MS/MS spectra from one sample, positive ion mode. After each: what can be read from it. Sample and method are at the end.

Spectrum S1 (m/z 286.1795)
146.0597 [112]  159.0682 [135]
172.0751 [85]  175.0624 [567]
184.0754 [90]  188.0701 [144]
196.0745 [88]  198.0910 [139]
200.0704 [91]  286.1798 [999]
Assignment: [M+H]+ of C18H23NO2; best candidate, uncertain: 1-hydroxy-2-(non-1-en-1-yl)quinolin-4-one, CCCCCCCC=Cc1cc(=O)c2ccccc2n1O. Class: Quinolines and derivatives. Elutes at 353 s.
Ranked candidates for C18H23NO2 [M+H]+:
  1-hydroxy-2-(non-1-en-1-yl)quinolin-4-one, CCCCCCCC=Cc1cc(=O)c2ccccc2n1O (0.60)
  CCCCCC=CCc1c(C)c(O)c2ccccc2[n+]1[O-] (0.13)
  other (0.27)

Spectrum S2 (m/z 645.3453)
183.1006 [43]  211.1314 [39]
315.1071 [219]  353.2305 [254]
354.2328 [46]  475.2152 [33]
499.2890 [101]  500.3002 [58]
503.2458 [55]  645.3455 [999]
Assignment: Mass differences fit C6H10O4 to 499.2890. Fragments: 503.2458 C22H40NaO11+, 353.2305 C18H34NaO5+, 315.1071 C14H19O8+, 183.1006 C10H15O3+. Ion C30H54NaO13+, likely [M+Na]+ of C30H54O13; structure open. Elutes at 365 s.
Ranked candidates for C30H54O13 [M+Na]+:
  CCCCCCCC(CC(=O)O)OC(=O)CC(CCCCC)OC1OC(C)C(O)C(O)C1OC1OC(C)C(O)C(O)C1O (0.39)
  CCCCCCCC(CC(=O)OC(CCCCC)CC(=O)O)OC1OC(C)C(O)C(O)C1OC1OC(C)C(O)C(O)C1O (0.05)
  other (0.56)

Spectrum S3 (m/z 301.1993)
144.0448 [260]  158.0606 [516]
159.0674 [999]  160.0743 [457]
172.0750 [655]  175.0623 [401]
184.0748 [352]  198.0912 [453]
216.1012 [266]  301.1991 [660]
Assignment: No annotation. Elutes at 370 s.

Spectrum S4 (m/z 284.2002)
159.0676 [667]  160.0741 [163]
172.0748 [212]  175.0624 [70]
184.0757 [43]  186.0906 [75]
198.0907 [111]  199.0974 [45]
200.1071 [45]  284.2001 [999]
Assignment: Fragment formulas: 198.0907 C13H12NO+, 186.0906 C12H12NO+, 172.0748 C11H10NO+. Ion C19H26NO+, likely [M+H]+ of C19H25NO; structure open. Class: Quinolines and derivatives. Elutes at 375 s.
Ranked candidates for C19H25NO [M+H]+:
  CCCCCCCC=CCc1cc(=O)c2ccccc2[nH]1 (in silico) (0.10)
  other (0.90)

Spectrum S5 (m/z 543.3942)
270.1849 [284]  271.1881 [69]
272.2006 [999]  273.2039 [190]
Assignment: Main product ions: 272.2006 C18H26NO+, 270.1849 C18H24NO+. Best ion formula, uncertain: C36H51N2O2+. Elutes at 377 s.

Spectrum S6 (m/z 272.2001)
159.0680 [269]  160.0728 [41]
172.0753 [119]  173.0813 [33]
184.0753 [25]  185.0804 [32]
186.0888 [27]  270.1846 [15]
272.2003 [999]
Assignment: Likely 2-Nonylquinolin-4(1h)-One, CCCCCCCCCc1cc(=O)c2ccccc2[nH]1 or a close isomer (C18H25NO, [M+H]+). Class: Quinolines and derivatives. Elutes at 380 s.
Ranked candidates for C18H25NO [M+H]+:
  2-Nonylquinolin-4(1h)-One, CCCCCCCCCc1cc(=O)c2ccccc2[nH]1 (0.33)
  3-methyl-2-octyl-1H-quinolin-4-one, CCCCCCCCc1[nH]c2ccccc2c(=O)c1C (0.04)
  other (0.63)

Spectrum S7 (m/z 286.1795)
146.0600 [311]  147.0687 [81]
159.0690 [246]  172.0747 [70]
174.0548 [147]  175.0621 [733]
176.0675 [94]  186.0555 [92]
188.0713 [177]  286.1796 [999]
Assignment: Fragment formulas: 188.0713 C11H10NO2+, 186.0555 C11H8NO2+, 174.0548 C10H8NO2+, 172.0747 C11H10NO+, 146.0600 C9H8NO+. [M+H]+ of C18H23NO2; best candidate, uncertain: 1-hydroxy-2-(non-1-en-1-yl)quinolin-4-one, CCCCCCCC=Cc1cc(=O)c2ccccc2n1O. Class: Quinolines and derivatives. Elutes at 387 s.
Ranked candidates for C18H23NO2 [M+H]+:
  1-hydroxy-2-(non-1-en-1-yl)quinolin-4-one, CCCCCCCC=Cc1cc(=O)c2ccccc2n1O (0.59)
  CCCCCC=CCc1c(C)c(O)c2ccccc2[n+]1[O-] (0.13)
  other (0.28)

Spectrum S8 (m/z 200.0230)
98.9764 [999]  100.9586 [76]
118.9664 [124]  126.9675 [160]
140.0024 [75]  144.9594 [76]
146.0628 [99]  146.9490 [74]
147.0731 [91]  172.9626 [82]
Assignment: Likely inorganic or metal-containing ion. Elutes at 387 s.

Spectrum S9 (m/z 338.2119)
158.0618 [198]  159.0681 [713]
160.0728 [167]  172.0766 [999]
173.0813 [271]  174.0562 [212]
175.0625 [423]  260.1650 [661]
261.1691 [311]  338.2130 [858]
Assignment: Mass differences fit C6H6 to 260.1650. Best ion formula, uncertain: C22H28NO2+. This scan alone may not settle the call. Elutes at 390 s.

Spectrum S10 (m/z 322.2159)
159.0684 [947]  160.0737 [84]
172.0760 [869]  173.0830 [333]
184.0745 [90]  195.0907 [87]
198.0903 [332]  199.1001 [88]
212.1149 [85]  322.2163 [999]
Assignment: Best ion formula, uncertain: C22H28NO+. This scan alone may not settle the call. Elutes at 395 s.

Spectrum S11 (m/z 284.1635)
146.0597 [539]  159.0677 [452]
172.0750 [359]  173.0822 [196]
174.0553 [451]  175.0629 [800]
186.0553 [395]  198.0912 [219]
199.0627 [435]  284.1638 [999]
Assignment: Composition C18H22NO2+; not identified further. This scan alone may not settle the call. Elutes at 397 s.
Ranked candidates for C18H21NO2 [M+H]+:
  CCCCCC=CC=Cc1cc(=O)c2ccccc2n1O (in silico) (0.13)
  other (0.87)

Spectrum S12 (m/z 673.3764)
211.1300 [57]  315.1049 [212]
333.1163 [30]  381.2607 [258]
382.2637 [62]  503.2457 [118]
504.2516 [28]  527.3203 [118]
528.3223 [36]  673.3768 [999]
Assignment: Mass differences fit C6H10O4 to 527.3203. Assigned ions: 503.2457 C22H40NaO11+, 381.2607 C20H38NaO5+, 315.1049 C12H20NaO8+. Tentatively Rha-Rha-C10-C10, CCCCCCCC(CC(=O)O)OC(=O)CC(CCCCCCC)OC1OC(C)C(O)C(O)C1OC1OC(C)C(O)C(O)C1O or a related isomer (C32H58O13, [M+Na]+). Class: Fatty Acyls. Elutes at 403 s.
Ranked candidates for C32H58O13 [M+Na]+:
  Rha-Rha-C10-C10, CCCCCCCC(CC(=O)O)OC(=O)CC(CCCCCCC)OC1OC(C)C(O)C(O)C1OC1OC(C)C(O)C(O)C1O (0.67)
  CCCCCCCC(CC(=O)O)OC(=O)CC(CCCCCCC)OC1OC(C)C(O)C(OC2OC(C)C(O)C(O)C2O)C1O (0.06)
  CCCCCCCC(CC(=O)O)OC(=O)CC(CCCCCCC)OC1(OC2OC(C)C(O)C(O)C2O)COC(C)C(O)C1O (0.05)
  CCCCCC(C)C(CC(=O)O)OC(=O)CC(OC1OC(C)C(O)C(O)C1OC1OC(C)C(O)C(O)C1O)C(C)CCCCC (0.04)
  other (0.18)

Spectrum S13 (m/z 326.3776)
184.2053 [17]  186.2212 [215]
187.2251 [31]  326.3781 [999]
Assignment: Peaks explained: 186.2212 C12H28N+, 184.2053 C12H26N+. Likely Didecyl-dimethylammonium, CCCCCCCCCC[N+](C)(C)CCCCCCCCCC or a close isomer (C22H48N, [M]+). Class: Organonitrogen compounds. Elutes at 406 s.
Ranked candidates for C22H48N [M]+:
  Didecyl-dimethylammonium, CCCCCCCCCC[N+](C)(C)CCCCCCCCCC (0.81)
  other (0.19)

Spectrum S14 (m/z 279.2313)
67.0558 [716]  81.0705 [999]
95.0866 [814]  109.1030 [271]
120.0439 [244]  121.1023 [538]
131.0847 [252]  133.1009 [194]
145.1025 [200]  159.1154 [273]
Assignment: Composition C18H31O2+; not identified further. This scan alone may not settle the call. Elutes at 407 s.

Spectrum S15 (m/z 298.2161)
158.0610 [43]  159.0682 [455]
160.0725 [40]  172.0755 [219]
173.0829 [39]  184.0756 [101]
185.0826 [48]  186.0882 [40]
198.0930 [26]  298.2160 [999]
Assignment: Ion C20H28NO+, likely [M+H]+ of C20H27NO; structure open. Class: Quinolines and derivatives. This scan alone may not settle the call. Elutes at 409 s.
Ranked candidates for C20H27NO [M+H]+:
  2-[(Z)-undec-4-enyl]-1H-quinolin-4-one, CCCCCCC=CCCCc1cc(=O)c2ccccc2[nH]1 (0.09)
  2-undec-3-enyl-1H-quinolin-4-one, CCCCCCCC=CCCc1cc(=O)c2ccccc2[nH]1 (0.07)
  other (0.84)

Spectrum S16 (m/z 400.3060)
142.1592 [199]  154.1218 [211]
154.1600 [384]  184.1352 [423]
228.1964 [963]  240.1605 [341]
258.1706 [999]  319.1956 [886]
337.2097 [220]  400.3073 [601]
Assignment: By mass alone: 142.1592 C9H20N+. Elutes at 410 s.

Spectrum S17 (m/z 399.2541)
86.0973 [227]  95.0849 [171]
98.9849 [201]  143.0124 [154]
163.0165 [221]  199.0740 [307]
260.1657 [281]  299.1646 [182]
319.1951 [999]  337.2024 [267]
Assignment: By mass alone: 95.0849 C7H11+. Elutes at 415 s.

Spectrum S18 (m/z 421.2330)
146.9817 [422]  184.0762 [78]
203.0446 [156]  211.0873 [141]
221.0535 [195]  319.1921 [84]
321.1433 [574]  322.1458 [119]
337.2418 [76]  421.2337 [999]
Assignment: Assigned ions: 321.1433 C12H27NaO6P+, 203.0446 C6H13NaO4P+, 146.9817 C2H5NaO4P+. [M+Na]+ of C18H39O7P; best candidate, uncertain: Tri(butoxyethyl)phosphate, CCCCOCCOP(=O)(OCCOCCCC)OCCOCCCC. Class: Organic phosphoric acids and derivatives. Elutes at 418 s.
Ranked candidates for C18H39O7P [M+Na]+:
  Tri(butoxyethyl)phosphate, CCCCOCCOP(=O)(OCCOCCCC)OCCOCCCC (0.65)
  other (0.35)

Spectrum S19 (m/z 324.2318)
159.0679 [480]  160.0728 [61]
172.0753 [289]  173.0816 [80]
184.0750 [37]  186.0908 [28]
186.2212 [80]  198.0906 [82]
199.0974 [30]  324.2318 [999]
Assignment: Assigned ions: 198.0906 C13H12NO+, 186.0908 C12H12NO+, 184.0750 C12H10NO+, 172.0753 C11H10NO+. Best ion formula, uncertain: C22H30NO+. Elutes at 419 s.

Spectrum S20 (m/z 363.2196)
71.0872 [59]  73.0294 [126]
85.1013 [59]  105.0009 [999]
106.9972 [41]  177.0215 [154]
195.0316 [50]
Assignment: Best ion formula, uncertain: C18H35O5S+. Another ion of the same compound would help confirm this. Elutes at 419 s.

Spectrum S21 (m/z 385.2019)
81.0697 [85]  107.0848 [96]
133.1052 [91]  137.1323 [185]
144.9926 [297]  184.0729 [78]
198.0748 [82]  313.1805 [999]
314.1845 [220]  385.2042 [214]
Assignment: Best ion formula, uncertain: C18H34NaO5S+. This scan alone may not settle the call. Elutes at 419 s.

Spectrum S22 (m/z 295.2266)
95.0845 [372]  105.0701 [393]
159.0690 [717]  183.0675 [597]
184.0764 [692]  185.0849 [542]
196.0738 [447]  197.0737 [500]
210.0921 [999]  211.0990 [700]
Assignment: By mass alone: 105.0701 C8H9+. Elutes at 420 s.

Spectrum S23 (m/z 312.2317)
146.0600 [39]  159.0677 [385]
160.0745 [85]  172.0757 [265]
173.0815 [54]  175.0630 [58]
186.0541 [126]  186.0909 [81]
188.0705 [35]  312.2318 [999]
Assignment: Peaks explained: 186.0909 C12H12NO+, 172.0757 C11H10NO+, 146.0600 C9H8NO+. Ion C21H30NO+, likely [M+H]+ of C21H29NO; structure open. Class: Quinolines and derivatives. Elutes at 424 s.
Ranked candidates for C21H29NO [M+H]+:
  CCCCCCCCC=CCCc1cc(=O)c2ccccc2[nH]1 (in silico) (0.08)
  2-(3'-(2'-hexylcyclopropyl)propyl)-4-hydroxyquinoline, CCCCCCC1CC1CCCc1cc(=O)c2ccccc2[nH]1 (0.08)
  other (0.84)

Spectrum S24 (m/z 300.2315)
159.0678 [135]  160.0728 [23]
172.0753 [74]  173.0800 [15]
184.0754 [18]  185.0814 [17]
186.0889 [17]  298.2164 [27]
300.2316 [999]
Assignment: Tentatively 2-Undecyl-4(1H)-quinolinone, CCCCCCCCCCCc1cc(=O)c2ccccc2[nH]1 or a related isomer (C20H29NO, [M+H]+). Class: Quinolines and derivatives. Elutes at 430 s.
Ranked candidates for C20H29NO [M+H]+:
  2-Undecyl-4(1H)-quinolinone, CCCCCCCCCCCc1cc(=O)c2ccccc2[nH]1 (0.68)
  other (0.32)

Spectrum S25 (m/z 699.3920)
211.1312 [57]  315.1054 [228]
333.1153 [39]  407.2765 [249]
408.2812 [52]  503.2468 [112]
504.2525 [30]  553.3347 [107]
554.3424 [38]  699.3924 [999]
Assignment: Mass differences fit C6H10O4 to 553.3347. Fragments: 407.2765 C22H40NaO5+, 333.1153 C12H22NaO9+, 315.1054 C12H20NaO8+, 211.1312 C10H20NaO3+. Ion C34H60NaO13+, likely [M+Na]+ of C34H60O13; structure open. Class: Fatty Acyls. Elutes at 431 s.
Ranked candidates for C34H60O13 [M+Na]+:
  CCCCCCCC=CC(CC(=O)O)OC(=O)CC(CCCCCCC)OC1OC(C)C(O)C(O)C1OC1OC(C)C(O)C(O)C1O (in silico) (0.12)
  other (0.88)

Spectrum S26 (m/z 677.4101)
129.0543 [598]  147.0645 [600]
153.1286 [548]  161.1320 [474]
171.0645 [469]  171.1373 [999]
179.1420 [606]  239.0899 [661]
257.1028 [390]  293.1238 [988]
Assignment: Main product ions: 293.1238 C12H21O8+, 171.1373 C10H19O2+, 147.0645 C6H11O4+, 129.0543 C6H9O3+. Ion C34H61O13+, likely [M+H]+ of C34H60O13; structure open. Elutes at 431 s.
Ranked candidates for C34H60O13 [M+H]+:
  CCCCCCCC=CC(CC(=O)O)OC(=O)CC(CCCCCCC)OC1OC(C)C(O)C(O)C1OC1OC(C)C(O)C(O)C1O (in silico) (0.10)
  CCCCCC=CCCC(CC(=O)OC(CCCCCCC)CC(=O)O)OC1OC(C)C(O)C(O)C1OC1OC(C)C(O)C(O)C1O (0.03)
  other (0.87)

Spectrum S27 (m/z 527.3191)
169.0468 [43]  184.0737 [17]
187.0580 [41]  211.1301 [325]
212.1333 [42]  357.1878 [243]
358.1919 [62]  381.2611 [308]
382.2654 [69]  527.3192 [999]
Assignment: Mass differences fit C6H10O4 to 381.2611. Main product ions: 381.2611 C20H38NaO5+, 357.1878 C16H30NaO7+, 211.1301 C10H20NaO3+. Likely Rha-C10-C10, CCCCCCCC(CC(=O)O)OC(=O)CC(CCCCCCC)OC1OC(C)C(O)C(O)C1O or a close isomer (C26H48O9, [M+Na]+). Class: Fatty Acyls. Elutes at 435 s.
Ranked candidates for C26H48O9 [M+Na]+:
  Rha-C10-C10, CCCCCCCC(CC(=O)O)OC(=O)CC(CCCCCCC)OC1OC(C)C(O)C(O)C1O (0.81)
  other (0.19)

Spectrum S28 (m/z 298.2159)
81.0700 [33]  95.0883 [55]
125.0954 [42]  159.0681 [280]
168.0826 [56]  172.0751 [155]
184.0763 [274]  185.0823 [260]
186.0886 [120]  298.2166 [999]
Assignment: By mass alone: 81.0700 C6H9+. Elutes at 437 s.

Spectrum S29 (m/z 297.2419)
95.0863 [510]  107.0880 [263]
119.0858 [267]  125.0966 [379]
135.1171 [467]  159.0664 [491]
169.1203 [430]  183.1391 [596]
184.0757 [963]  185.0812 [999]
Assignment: By mass alone: 135.1171 C10H15+, 125.0966 C8H13O+. Elutes at 439 s.

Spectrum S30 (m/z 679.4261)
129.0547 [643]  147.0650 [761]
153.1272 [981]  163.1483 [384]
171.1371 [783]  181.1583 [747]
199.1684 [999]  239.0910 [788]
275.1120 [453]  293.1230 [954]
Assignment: Assigned ions: 293.1230 C12H21O8+, 239.0910 C12H15O5+, 199.1684 C12H23O2+, 171.1371 C10H19O2+, 153.1272 C10H17O+, 147.0650 C6H11O4+. Tentatively CCCCCCCCCC(CC(=O)OC(CCCCCCC)CC(=O)O)OC1OC(C)C(O)C(O)C1OC1OC(C)C(O)C(O)C1O or a related isomer (C34H62O13, [M+H]+). Class: Fatty Acyls. Elutes at 449 s.
Ranked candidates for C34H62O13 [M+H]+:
  CCCCCCCCCC(CC(=O)OC(CCCCCCC)CC(=O)O)OC1OC(C)C(O)C(O)C1OC1OC(C)C(O)C(O)C1O (0.18)
  CCCCCCCCCC(CC(=O)O)OC(=O)CC(CCCCCCC)OC1OC(C)C(O)C(O)C1OC1OC(C)C(O)C(O)C1O (0.14)
  other (0.68)

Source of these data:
Source: Pseudomonas aeruginosa
MS platform: impact
Preparation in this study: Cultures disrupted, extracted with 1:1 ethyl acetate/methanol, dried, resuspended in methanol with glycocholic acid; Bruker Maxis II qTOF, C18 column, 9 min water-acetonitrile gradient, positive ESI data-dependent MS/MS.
Strain: PAO1
Porcine gastric mucin % w/v: 0.5
Medium: Romling artificial sputum medium
Time: 72 h
Setting: static 24-well plate, 37 C
Study: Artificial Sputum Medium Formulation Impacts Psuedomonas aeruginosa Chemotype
Keywords: artificial sputum medium, ASM, Biofilm
